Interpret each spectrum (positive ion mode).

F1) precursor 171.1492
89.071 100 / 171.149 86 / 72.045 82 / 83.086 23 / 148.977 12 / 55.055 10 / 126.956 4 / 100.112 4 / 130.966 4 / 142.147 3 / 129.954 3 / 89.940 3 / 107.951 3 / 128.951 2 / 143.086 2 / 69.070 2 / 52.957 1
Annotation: Likely formula C9H18N2O ([M+H]+, ion C9H19N2O+). It comes off at 9.5 min.
Ranked candidates for C9H18N2O [M+H]+: 3-Cyclohexyl-1,1-dimethylurea, CN(C)C(=O)NC1CCCCC1: 0.15; something else: 0.85
Assigned peaks: m/z 171.149 precursor; m/z 89.071 C3H9N2O+; m/z 83.086 C6H11+; m/z 72.045 C3H6NO+; m/z 55.055 C4H7+

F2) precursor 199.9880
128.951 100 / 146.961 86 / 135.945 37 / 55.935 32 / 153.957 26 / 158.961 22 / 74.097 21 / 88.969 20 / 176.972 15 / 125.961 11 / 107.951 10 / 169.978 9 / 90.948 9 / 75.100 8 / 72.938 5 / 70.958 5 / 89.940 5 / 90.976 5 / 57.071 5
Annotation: Likely inorganic or metal-containing ion. It comes off at 9.5 min.

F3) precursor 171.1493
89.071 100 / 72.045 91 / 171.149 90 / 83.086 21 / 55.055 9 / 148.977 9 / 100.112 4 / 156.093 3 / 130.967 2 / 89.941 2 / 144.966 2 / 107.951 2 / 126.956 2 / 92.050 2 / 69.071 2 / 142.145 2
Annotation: Likely formula C9H18N2O ([M+H]+, ion C9H19N2O+). It comes off at 9.6 min.
Ranked candidates for C9H18N2O [M+H]+: 3-Cyclohexyl-1,1-dimethylurea, CN(C)C(=O)NC1CCCCC1: 0.15; something else: 0.85
Assigned peaks: m/z 171.149 precursor; m/z 89.071 C3H9N2O+; m/z 83.086 C6H11+; m/z 72.045 C3H6NO+; m/z 55.055 C4H7+

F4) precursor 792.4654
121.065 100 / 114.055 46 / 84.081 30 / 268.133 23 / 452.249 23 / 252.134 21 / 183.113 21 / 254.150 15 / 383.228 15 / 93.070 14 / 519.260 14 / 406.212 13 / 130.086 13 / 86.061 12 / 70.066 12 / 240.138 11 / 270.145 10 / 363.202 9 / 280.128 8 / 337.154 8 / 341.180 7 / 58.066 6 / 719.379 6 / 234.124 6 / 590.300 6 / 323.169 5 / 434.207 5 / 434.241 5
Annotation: By mass alone: 130.086 C6H12NO2+, 121.065 C8H9O+, 114.055 C5H8NO2+, 93.070 C7H9+, 86.061 C4H8NO+, 84.081 C5H10N+, 70.066 C4H8N+. No confident formula. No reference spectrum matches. It comes off at 9.7 min.

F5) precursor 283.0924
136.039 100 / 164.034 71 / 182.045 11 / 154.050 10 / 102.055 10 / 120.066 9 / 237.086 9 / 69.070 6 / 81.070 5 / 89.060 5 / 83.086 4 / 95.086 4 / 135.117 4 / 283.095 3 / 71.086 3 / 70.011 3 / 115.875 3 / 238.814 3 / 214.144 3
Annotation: Tentatively N-(3-formamido-2-hydroxybenzoyl)-l-threonine, CC(O)C(NC(=O)c1cccc(NC=O)c1O)C(=O)O or a related isomer (C12H14N2O6, [M+H]+). It comes off at 9.7 min.
Ranked candidates for C12H14N2O6 [M+H]+: N-(3-formamido-2-hydroxybenzoyl)-l-threonine, CC(O)C(NC(=O)c1cccc(NC=O)c1O)C(=O)O: 0.29; COC(=O)C(CO)NC(=O)c1cccc(NC=O)c1O: 0.05; CC(OC(=O)c1cccc(NC=O)c1O)C(N)C(=O)O (in silico): 0.04; something else: 0.62
Assigned peaks: m/z 283.095 precursor; m/z 182.045 C8H8NO4+; m/z 164.034 C8H6NO3+; m/z 154.050 C7H8NO3+; m/z 136.039 C7H6NO2+; m/z 120.066 C4H10NO3+; m/z 102.055 C4H8NO2+; m/z 89.060 C4H9O2+; m/z 83.086 C6H11+; m/z 81.070 C6H9+; m/z 69.070 C5H9+

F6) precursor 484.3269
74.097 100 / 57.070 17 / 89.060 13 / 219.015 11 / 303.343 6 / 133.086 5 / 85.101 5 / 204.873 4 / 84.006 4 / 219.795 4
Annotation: Tentative formulas, best first: C26H46NO7+ (65% of fragment height). Under C26H46NO7+: fragments: 85.101 C6H13+, 74.097 C4H12N+, 57.070 C4H9+. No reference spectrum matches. It comes off at 9.7 min.

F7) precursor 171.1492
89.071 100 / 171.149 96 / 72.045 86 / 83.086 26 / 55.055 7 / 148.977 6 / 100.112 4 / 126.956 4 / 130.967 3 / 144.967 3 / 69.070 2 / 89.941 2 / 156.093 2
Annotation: Likely formula C9H18N2O ([M+H]+, ion C9H19N2O+). It comes off at 9.7 min.
Ranked candidates for C9H18N2O [M+H]+: 3-Cyclohexyl-1,1-dimethylurea, CN(C)C(=O)NC1CCCCC1: 0.15; something else: 0.85
Assigned peaks: m/z 171.149 precursor; m/z 100.112 C6H14N+; m/z 89.071 C3H9N2O+; m/z 83.086 C6H11+; m/z 72.045 C3H6NO+; m/z 55.055 C4H7+

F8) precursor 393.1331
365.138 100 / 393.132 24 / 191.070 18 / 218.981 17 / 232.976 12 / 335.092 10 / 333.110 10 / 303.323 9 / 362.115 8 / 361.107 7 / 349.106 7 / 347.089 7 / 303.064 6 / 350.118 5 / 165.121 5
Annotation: Likely formula C23H22O7 ([M+H-H2O]+, ion C23H21O6+). It comes off at 9.8 min.
Ranked candidates for C23H22O7 [M+H-H2O]+: Sarcolobine, COc1cc2c(cc1OC)C1(O)C(=O)c3ccc4c(c3OC1CO2)C1C(O4)C1(C)C: 0.15; [IIN-based: Match], C=C(C)C1Cc2c(ccc3c2OC2COc4cc(OC)c(OC)cc4C2(O)C3=O)O1: 0.11; something else: 0.74
Assigned peaks: m/z 393.132 precursor; m/z 365.138 C22H21O5+; m/z 361.107 C22H17O5+; m/z 335.092 C20H15O5+; m/z 191.070 C11H11O3+

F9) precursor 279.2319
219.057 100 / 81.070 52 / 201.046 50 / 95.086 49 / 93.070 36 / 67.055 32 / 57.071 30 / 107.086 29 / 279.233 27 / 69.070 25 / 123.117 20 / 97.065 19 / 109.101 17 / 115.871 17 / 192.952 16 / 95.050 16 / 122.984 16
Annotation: The ion is C18H31O2+. It comes off at 9.9 min.
Assigned peaks: m/z 279.233 precursor; m/z 123.117 C9H15+; m/z 109.101 C8H13+; m/z 107.086 C8H11+; m/z 97.065 C6H9O+; m/z 95.086 C7H11+; m/z 95.050 C6H7O+; m/z 93.070 C7H9+; m/z 81.070 C6H9+; m/z 69.070 C5H9+; m/z 67.055 C5H7+; m/z 57.071 C4H9+

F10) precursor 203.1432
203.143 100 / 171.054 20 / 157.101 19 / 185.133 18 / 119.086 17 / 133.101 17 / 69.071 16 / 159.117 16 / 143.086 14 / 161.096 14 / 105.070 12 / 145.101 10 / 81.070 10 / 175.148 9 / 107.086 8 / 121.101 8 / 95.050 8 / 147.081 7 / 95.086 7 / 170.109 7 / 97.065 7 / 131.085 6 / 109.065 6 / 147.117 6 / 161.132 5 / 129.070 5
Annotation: The ion is C14H19O+. It comes off at 9.9 min.
Assigned peaks: m/z 203.143 precursor; m/z 185.133 C14H17+; m/z 175.148 C13H19+; m/z 170.109 C13H14+•; m/z 161.132 C12H17+; m/z 161.096 C11H13O+; m/z 159.117 C12H15+; m/z 157.101 C12H13+; m/z 147.117 C11H15+; m/z 147.081 C10H11O+; m/z 145.101 C11H13+; m/z 143.086 C11H11+; m/z 133.101 C10H13+; m/z 131.085 C10H11+; m/z 129.070 C10H9+; m/z 121.101 C9H13+; m/z 119.086 C9H11+; m/z 109.065 C7H9O+; m/z 107.086 C8H11+; m/z 105.070 C8H9+; m/z 97.065 C6H9O+; m/z 95.086 C7H11+; m/z 95.050 C6H7O+; m/z 81.070 C6H9+; m/z 69.071 C5H9+

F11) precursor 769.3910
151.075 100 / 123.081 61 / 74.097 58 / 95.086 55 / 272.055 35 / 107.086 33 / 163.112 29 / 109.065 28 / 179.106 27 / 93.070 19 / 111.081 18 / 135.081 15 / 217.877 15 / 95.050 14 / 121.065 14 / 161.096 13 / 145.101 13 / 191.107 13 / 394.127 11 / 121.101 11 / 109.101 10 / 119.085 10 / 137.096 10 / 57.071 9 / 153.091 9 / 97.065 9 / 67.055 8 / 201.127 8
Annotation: Tentatively CCCNCc1c2c(O)c3c(O)c(C)c4c(c3c1O)C(=O)C(C)(OC=CC(OC)C(C)C(OC(C)=O)C(C)C(O)C(C)C(O)C(C)C=CC=C(C)C(=O)N2)O4 or a related isomer (C41H56N2O12, [M+H]+). It comes off at 9.9 min.
Ranked candidates for C41H56N2O12 [M+H]+: CCN(CC)C(=O)COc1cc2c(O)c3c(O)c(C)c4c(c13)C(=O)C(C)(OC=CC(OC)C(C)C(O)C(C)C(O)C(C)C(O)C(C)C=CC=C(C)C(=O)N2)O4: 0.29; CCCNCc1c2c(O)c3c(O)c(C)c4c(c3c1O)C(=O)C(C)(OC=CC(OC)C(C)C(OC(C)=O)C(C)C(O)C(C)C(O)C(C)C=CC=C(C)C(=O)N2)O4: 0.07; something else: 0.64
Assigned peaks: m/z 394.127 C19H22O9+•; m/z 272.055 C14H10NO5+; m/z 201.127 C14H17O+; m/z 191.107 C12H15O2+; m/z 179.106 C11H15O2+; m/z 163.112 C11H15O+; m/z 161.096 C11H13O+; m/z 153.091 C9H13O2+; m/z 151.075 C9H11O2+; m/z 145.101 C11H13+; m/z 137.096 C9H13O+; m/z 135.081 C9H11O+; m/z 123.081 C8H11O+; m/z 121.101 C9H13+; m/z 121.065 C8H9O+; m/z 119.085 C9H11+; m/z 111.081 C7H11O+; m/z 109.101 C8H13+; m/z 109.065 C7H9O+; m/z 107.086 C8H11+; m/z 97.065 C6H9O+; m/z 95.086 C7H11+; m/z 95.050 C6H7O+; m/z 93.070 C7H9+; m/z 74.097 C4H12N+; m/z 67.055 C5H7+; m/z 57.071 C4H9+

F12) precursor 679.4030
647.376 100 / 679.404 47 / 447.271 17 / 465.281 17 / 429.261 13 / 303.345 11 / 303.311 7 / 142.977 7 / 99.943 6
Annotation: Tentatively Monensin B, COC(C(C)C(=O)O)C(C)C1OC2(CCC(C)(C3CCC(C)(C4OC(C5OC(O)(CO)C(C)CC5C)CC4C)O3)O2)CC(O)C1C or a related isomer (C35H60O11, [M+Na]+). Class: Fatty Acyls. A better scan would help confirm this. It comes off at 10.0 min.
Ranked candidates for C35H60O11 [M+Na]+: Monensin B, COC(C(C)C(=O)O)C(C)C1OC2(CCC(C)(C3CCC(C)(C4OC(C5OC(O)(CO)C(C)CC5C)CC4C)O3)O2)CC(O)C1C: 0.46; something else: 0.54
Assigned peaks: m/z 679.404 precursor; m/z 647.376 C34H56NaO10+; m/z 447.271 C24H40NaO6+; m/z 429.261 C24H38NaO5+

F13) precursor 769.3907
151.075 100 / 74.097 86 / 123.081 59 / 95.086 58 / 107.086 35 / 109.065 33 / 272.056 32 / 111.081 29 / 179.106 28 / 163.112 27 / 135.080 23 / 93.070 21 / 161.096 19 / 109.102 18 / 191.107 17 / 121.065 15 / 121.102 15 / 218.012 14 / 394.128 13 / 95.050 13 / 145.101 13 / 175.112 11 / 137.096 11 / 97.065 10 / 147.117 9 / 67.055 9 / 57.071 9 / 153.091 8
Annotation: Tentatively CCCNCc1c2c(O)c3c(O)c(C)c4c(c3c1O)C(=O)C(C)(OC=CC(OC)C(C)C(OC(C)=O)C(C)C(O)C(C)C(O)C(C)C=CC=C(C)C(=O)N2)O4 or a related isomer (C41H56N2O12, [M+H]+). It comes off at 10.1 min.
Ranked candidates for C41H56N2O12 [M+H]+: CCN(CC)C(=O)COc1cc2c(O)c3c(O)c(C)c4c(c13)C(=O)C(C)(OC=CC(OC)C(C)C(O)C(C)C(O)C(C)C(O)C(C)C=CC=C(C)C(=O)N2)O4: 0.29; CCCNCc1c2c(O)c3c(O)c(C)c4c(c3c1O)C(=O)C(C)(OC=CC(OC)C(C)C(OC(C)=O)C(C)C(O)C(C)C(O)C(C)C=CC=C(C)C(=O)N2)O4: 0.07; something else: 0.64
Assigned peaks: m/z 394.128 C22H20NO6+; m/z 272.056 C14H10NO5+; m/z 191.107 C12H15O2+; m/z 179.106 C11H15O2+; m/z 175.112 C12H15O+; m/z 163.112 C11H15O+; m/z 161.096 C11H13O+; m/z 153.091 C9H13O2+; m/z 151.075 C9H11O2+; m/z 147.117 C11H15+; m/z 145.101 C11H13+; m/z 137.096 C9H13O+; m/z 135.080 C9H11O+; m/z 123.081 C8H11O+; m/z 121.102 C9H13+; m/z 121.065 C8H9O+; m/z 111.081 C7H11O+; m/z 109.102 C8H13+; m/z 109.065 C7H9O+; m/z 107.086 C8H11+; m/z 97.065 C6H9O+; m/z 95.086 C7H11+; m/z 95.050 C6H7O+; m/z 93.070 C7H9+; m/z 74.097 C4H12N+; m/z 67.055 C5H7+; m/z 57.071 C4H9+

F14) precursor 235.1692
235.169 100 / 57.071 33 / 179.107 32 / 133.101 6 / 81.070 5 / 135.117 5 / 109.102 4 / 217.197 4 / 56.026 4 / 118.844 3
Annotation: [M+H]+ of C15H22O2; best candidate, uncertain: 3,5-Ditert-butyl-4-hydroxybenzaldehyde, CC(C)(C)c1cc(C=O)cc(C(C)(C)C)c1O. It comes off at 10.1 min.
Ranked candidates for C15H22O2 [M+H]+: 3,5-Ditert-butyl-4-hydroxybenzaldehyde, CC(C)(C)c1cc(C=O)cc(C(C)(C)C)c1O: 0.56; 3,5-Di-tert-butylsalicylaldehyde, CC(C)(C)c1cc(C=O)c(O)c(C(C)(C)C)c1: 0.06; something else: 0.38
Assigned peaks: m/z 235.169 precursor; m/z 179.107 C11H15O2+; m/z 135.117 C10H15+; m/z 133.101 C10H13+; m/z 109.102 C8H13+; m/z 81.070 C6H9+; m/z 57.071 C4H9+

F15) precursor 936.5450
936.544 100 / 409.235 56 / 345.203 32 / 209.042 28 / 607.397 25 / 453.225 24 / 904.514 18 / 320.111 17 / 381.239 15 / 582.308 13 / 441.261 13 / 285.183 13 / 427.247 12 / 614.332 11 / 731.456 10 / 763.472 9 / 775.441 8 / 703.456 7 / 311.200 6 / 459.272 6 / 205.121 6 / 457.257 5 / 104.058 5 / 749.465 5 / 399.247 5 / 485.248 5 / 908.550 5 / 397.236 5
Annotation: [M+Na]+ of C51H79NO13; best candidate, uncertain: Rapamycin, COC1CC2CCC(C)C(O)(O2)C(=O)C(=O)N2CCCCC2C(=O)OC(C(C)CC2CCC(O)C(OC)C2)CC(=O)C(C)C=C(C)C(O)C(OC)C(=O)C(C)CC(C)C=CC=CC=C1C. It comes off at 10.2 min.
Ranked candidates for C51H79NO13 [M+Na]+: Rapamycin, COC1CC2CCC(C)C(O)(O2)C(=O)C(=O)N2CCCCC2C(=O)OC(C(C)CC2CCC(O)C(OC)C2)CC(=O)C(C)C=C(C)C(O)C(OC)C(=O)C(C)CC(C)C=CC=CC=C1C: 0.70; COC1CC2CCC(C)C(OC)(O2)C(=O)C(=O)N2CCCCC2C(=O)OC(C(C)CC2CCC(O)C(OC)C2)CC(=O)C(C)C=C(C)C(O)C(OC)C(=O)C(C)CCC=CC=CC=C1C: 0.04; COC1CC2CCC(C)C(O)(O2)C(=O)C(=O)N2CCCCC2C(=O)OC(C(C)CC2CCC(O)C(CO)C2)CC(=O)C(C)=CC(C)C(O)C(OC)C(=O)C(C)CC(C)C=CC=CC=C1C: 0.03; something else: 0.23
Assigned peaks: m/z 936.544 precursor; m/z 908.550 C50H79NNaO12+; m/z 775.441 C44H64NaO10+; m/z 731.456 C36H68NaO13+; m/z 607.397 C36H56NaO6+; m/z 582.308 C33H44NO8+; m/z 485.248 C35H33O2+; m/z 459.272 C25H40NaO6+; m/z 457.257 C25H38NaO6+; m/z 453.225 C25H34NaO6+; m/z 441.261 C25H38NaO5+; m/z 427.247 C24H36NaO5+; m/z 409.235 C24H34NaO4+; m/z 397.236 C23H34NaO4+; m/z 345.203 C19H30NaO4+; m/z 320.111 C14H19NNaO6+; m/z 285.183 C17H26NaO2+; m/z 209.042 C8H10NaO5+; m/z 205.121 C11H18NaO2+

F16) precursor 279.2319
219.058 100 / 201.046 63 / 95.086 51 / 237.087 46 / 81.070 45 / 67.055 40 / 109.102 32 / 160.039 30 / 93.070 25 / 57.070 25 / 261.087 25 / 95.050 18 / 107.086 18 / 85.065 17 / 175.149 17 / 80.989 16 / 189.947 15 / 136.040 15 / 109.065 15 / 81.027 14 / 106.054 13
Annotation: Likely formula C18H30O2 ([M+H]+, ion C18H31O2+). It comes off at 10.2 min.

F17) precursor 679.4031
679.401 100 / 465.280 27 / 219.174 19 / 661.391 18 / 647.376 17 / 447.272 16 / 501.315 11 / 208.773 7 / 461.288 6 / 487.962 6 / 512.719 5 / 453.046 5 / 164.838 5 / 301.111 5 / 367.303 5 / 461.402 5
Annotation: Best ion formula, uncertain: C35H60NaO11+. A better scan would help confirm this. It comes off at 10.2 min.

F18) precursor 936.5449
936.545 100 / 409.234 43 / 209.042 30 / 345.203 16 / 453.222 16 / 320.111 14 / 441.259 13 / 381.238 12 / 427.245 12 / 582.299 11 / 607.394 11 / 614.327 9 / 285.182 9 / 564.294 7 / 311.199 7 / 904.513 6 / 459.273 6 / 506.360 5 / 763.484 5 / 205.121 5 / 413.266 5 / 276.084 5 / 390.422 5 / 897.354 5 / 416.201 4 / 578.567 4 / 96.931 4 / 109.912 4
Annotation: The ion is C51H79NNaO13+. It comes off at 10.3 min.
Assigned peaks: m/z 936.545 precursor; m/z 614.327 C29H51NaO12+•; m/z 578.567 C41H72N+; m/z 564.294 C31H43NNaO7+; m/z 506.360 C31H49NNaO3+; m/z 453.222 C34H29O+; m/z 441.259 C34H33+; m/z 427.245 C24H36NaO5+; m/z 416.201 C30H26NO+; m/z 413.266 C24H38NaO4+; m/z 345.203 C19H30NaO4+; m/z 320.111 C14H19NNaO6+; m/z 311.199 C19H28NaO2+; m/z 276.084 C11H16O8+•; m/z 209.042 C8H10NaO5+; m/z 205.121 C11H18NaO2+

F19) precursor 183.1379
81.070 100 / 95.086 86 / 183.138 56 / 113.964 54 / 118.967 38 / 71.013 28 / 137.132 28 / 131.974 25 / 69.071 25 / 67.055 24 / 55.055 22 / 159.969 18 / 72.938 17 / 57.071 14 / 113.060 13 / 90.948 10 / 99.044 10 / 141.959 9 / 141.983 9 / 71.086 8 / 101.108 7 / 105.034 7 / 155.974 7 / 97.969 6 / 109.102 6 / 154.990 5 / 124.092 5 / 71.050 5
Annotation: Likely formula C11H18O2 ([M+H]+, ion C11H19O2+). It comes off at 10.3 min.
Assigned peaks: m/z 183.138 precursor; m/z 137.132 C10H17+; m/z 113.060 C6H9O2+; m/z 109.102 C8H13+; m/z 99.044 C5H7O2+; m/z 95.086 C7H11+; m/z 81.070 C6H9+; m/z 71.086 C5H11+; m/z 71.050 C4H7O+; m/z 71.013 C3H3O2+; m/z 69.071 C5H9+; m/z 67.055 C5H7+; m/z 57.071 C4H9+; m/z 55.055 C4H7+

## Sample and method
MS platform: Q Exactive HF
Preparation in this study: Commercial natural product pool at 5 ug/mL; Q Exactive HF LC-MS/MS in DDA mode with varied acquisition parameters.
Sample: material: commercial natural products pool; dose: 5 ug/mL; method: DDA, Top 10
Title: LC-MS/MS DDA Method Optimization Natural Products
